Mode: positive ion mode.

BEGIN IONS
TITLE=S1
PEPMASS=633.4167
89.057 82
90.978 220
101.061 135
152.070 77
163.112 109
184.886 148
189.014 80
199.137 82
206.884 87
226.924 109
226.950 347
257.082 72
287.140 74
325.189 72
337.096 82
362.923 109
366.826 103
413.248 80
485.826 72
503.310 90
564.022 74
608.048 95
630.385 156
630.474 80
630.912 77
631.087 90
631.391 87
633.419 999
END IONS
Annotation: Fragments with one fitting formula: 163.112 C11H15O+. Eluted at 477 s.

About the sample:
Species: Homo sapiens
MS platform: maXis
Preparation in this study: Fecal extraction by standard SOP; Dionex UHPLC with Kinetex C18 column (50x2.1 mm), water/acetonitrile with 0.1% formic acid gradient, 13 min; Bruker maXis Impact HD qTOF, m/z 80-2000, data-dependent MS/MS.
Material: feces
Data set: Danone fermentation study
